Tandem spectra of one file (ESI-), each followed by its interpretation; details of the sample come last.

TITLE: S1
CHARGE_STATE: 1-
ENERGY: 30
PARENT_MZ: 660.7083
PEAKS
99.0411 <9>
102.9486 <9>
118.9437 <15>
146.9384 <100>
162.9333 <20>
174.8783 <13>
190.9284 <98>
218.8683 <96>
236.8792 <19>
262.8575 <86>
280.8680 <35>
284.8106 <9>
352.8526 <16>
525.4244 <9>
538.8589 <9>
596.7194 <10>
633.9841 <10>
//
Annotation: Likely inorganic or metal-containing ion. Confidence 0.80. It comes off at 470 s.

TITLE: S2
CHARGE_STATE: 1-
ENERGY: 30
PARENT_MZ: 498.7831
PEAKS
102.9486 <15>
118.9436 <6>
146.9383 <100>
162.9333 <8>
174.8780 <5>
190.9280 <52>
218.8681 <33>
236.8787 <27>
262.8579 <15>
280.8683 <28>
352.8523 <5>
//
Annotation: Likely inorganic or metal-containing ion. Confidence 0.80. It comes off at 467 s.

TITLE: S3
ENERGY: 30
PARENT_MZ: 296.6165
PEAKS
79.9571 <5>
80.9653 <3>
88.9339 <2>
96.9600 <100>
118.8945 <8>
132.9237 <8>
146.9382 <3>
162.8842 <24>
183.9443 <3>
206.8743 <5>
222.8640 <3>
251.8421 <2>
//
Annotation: Likely multiply charged ion. Another ion of the same compound would help confirm this. Confidence 0.90. It comes off at 446 s.

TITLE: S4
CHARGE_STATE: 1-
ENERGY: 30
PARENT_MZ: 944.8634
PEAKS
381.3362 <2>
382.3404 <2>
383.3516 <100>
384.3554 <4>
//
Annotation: Tentative composition C60H114NO6-. Confidence 0.53. It comes off at 438 s.
Fragment ions: 383.3516: C24H47O3-

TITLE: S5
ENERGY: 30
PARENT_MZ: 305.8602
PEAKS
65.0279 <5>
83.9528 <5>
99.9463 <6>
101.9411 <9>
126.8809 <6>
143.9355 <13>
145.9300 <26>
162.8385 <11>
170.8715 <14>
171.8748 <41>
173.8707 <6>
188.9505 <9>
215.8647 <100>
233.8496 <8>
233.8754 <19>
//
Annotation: Likely inorganic or metal-containing ion. Confidence 0.80. It comes off at 467 s.

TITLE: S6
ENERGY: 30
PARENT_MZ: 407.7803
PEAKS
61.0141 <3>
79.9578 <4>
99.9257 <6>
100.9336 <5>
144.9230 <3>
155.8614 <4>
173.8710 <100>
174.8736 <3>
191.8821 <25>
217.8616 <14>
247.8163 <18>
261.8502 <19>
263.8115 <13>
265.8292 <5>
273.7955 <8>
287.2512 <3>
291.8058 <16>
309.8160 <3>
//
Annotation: Likely inorganic or metal-containing ion. Confidence 0.65. It comes off at 451 s.

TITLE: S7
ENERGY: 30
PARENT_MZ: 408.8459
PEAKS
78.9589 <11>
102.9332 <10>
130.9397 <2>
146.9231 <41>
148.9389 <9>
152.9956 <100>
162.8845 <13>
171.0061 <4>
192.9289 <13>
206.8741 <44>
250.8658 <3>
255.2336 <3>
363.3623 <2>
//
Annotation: Likely inorganic or metal-containing ion. Confidence 0.80. It comes off at 443 s.

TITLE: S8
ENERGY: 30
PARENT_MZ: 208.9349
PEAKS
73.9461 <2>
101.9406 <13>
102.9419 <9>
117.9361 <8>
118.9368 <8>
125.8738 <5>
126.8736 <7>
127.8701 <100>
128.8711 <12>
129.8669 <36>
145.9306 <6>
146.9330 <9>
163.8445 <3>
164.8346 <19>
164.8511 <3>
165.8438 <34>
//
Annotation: Likely inorganic or metal-containing ion. Confidence 0.65. The spectrum may be mixed. It comes off at 478 s.

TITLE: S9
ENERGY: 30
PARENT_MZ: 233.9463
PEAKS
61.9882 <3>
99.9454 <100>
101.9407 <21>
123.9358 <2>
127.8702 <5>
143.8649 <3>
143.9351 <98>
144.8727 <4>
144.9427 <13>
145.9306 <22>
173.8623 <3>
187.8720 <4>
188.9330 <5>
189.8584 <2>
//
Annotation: Likely inorganic or metal-containing ion. Confidence 0.65. The spectrum may be mixed. It comes off at 474 s.

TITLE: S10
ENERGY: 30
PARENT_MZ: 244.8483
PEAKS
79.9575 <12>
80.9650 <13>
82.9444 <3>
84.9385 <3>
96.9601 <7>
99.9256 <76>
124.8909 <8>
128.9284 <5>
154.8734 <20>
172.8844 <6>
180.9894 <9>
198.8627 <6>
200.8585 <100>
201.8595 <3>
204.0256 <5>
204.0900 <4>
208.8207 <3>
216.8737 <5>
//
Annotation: Likely inorganic or metal-containing ion. Confidence 0.80. It comes off at 449 s.

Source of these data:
Species: Mus musculus
Instrument: Thermo Orbitrap Exploris 120
Strain: C57BL/6J
Time: 8 weeks
Material: ileal contents
Extract: 80% methanol-water
Treatment: sodium fluoride (gavage)
Dose: 24 mg/kg
Project: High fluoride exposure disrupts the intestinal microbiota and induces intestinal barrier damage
